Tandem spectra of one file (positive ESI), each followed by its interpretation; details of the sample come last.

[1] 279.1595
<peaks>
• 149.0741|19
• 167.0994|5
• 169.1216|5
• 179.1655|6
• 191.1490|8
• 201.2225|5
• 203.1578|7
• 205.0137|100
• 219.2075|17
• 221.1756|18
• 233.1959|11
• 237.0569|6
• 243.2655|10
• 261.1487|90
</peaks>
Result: Tentative composition C16H23O4+. Some main peaks are unassigned, so the spectrum may be mixed. It comes off at 95 s.

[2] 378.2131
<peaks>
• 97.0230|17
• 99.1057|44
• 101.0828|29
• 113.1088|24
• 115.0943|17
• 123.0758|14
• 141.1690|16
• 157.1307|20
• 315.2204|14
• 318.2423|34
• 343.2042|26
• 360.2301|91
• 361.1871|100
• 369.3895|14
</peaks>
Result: Tentative composition C17H32NO8+. This scan alone may not settle the call. It comes off at 70 s.

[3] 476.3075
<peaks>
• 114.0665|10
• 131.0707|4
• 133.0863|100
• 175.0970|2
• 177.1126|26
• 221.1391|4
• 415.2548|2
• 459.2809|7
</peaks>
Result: [M+NH4]+ of C20H42O11, probably decaethylene glycol, OCCOCCOCCOCCOCCOCCOCCOCCOCCOCCO. Likely class: Organooxygen compounds. It comes off at 144 s.
Peaks: 459.2809: C20H43O11+; 221.1391: C10H21O5+; 177.1126: C8H17O4+; 133.0863: C6H13O3+; 131.0707: C6H11O3+
Chance of each structure for C20H42O11 [M+NH4]+: 86% decaethylene glycol, OCCOCCOCCOCCOCCOCCOCCOCCOCCOCCO; 14% something else

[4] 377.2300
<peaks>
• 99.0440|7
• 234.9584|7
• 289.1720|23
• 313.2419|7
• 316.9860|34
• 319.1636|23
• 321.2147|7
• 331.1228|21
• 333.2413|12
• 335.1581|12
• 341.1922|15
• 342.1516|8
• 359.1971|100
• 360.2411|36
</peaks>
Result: Tentative composition C20H34NaO5+. This scan alone may not settle the call. Some main peaks are unassigned, so the spectrum may be mixed. It comes off at 11 s.

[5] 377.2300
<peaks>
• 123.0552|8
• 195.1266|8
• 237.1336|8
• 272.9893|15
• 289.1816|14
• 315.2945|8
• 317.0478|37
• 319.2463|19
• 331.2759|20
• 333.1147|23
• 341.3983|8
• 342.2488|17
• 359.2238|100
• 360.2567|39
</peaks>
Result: Tentative composition C20H34NaO5+. It comes off at 48 s.

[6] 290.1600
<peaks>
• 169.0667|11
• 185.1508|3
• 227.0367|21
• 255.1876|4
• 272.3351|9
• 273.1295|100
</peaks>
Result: The ion is C13H24NO6+. This scan alone may not settle the call. It comes off at 118 s.

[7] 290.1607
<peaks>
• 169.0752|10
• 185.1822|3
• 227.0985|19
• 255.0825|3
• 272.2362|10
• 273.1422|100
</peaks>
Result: The ion is C13H24NO6+. This scan alone may not settle the call. Some main peaks are unassigned, so the spectrum may be mixed. It comes off at 31 s.

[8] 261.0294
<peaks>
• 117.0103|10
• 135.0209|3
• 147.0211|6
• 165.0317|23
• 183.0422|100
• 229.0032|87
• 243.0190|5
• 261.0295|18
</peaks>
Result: Reads as metal adduct ion. It comes off at 139 s.

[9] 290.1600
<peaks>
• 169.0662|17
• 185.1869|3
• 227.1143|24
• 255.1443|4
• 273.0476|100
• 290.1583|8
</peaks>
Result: The ion is C13H24NO6+. This scan alone may not settle the call. Some main peaks are unassigned, so the spectrum may be mixed. It comes off at 67 s.

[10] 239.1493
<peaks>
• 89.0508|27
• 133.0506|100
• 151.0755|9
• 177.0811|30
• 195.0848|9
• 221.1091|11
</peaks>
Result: The ion is C10H23O6+. This scan alone may not settle the call. Some main peaks are unassigned, so the spectrum may be mixed. It comes off at 143 s.

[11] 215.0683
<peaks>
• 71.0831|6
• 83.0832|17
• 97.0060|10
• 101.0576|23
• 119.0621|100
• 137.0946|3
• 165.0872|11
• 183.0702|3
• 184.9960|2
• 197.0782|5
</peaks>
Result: Tentative composition C11H12NaO3+. This scan alone may not settle the call. Some main peaks are unassigned, so the spectrum may be mixed. It comes off at 141 s.

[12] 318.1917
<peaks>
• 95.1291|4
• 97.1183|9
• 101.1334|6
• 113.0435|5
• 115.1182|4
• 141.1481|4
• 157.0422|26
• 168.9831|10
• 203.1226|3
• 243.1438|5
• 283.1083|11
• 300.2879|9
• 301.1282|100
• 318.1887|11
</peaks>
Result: The ion is C15H28NO6+. This scan alone may not settle the call. Some main peaks are unassigned, so the spectrum may be mixed. It comes off at 42 s.

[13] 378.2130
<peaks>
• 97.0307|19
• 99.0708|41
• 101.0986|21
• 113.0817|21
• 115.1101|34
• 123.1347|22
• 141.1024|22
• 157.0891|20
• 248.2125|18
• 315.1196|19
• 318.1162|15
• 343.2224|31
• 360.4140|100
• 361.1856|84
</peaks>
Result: Tentative composition C17H32NO8+. This scan alone may not settle the call. It comes off at 90 s.

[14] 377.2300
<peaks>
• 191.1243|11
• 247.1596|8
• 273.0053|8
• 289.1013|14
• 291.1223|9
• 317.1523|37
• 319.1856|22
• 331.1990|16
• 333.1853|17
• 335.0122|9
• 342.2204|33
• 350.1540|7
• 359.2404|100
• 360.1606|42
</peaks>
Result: Tentative composition C20H34NaO5+. This scan alone may not settle the call. Some main peaks are unassigned, so the spectrum may be mixed. It comes off at 99 s.

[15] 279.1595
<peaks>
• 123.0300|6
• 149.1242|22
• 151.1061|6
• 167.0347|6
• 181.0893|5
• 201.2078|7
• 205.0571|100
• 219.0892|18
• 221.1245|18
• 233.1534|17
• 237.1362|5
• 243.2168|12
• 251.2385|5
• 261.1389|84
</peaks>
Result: Tentative composition C16H23O4+. Some main peaks are unassigned, so the spectrum may be mixed. It comes off at 72 s.

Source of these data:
Source: Homo sapiens
Mass spectrometer: LTQ Velos ETD
Study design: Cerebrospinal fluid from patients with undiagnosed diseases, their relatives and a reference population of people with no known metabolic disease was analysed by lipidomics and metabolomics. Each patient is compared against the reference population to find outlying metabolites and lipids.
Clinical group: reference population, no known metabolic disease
Material: cerebrospinal fluid
Method: LC-MS/MS lipidomics, positive mode
Data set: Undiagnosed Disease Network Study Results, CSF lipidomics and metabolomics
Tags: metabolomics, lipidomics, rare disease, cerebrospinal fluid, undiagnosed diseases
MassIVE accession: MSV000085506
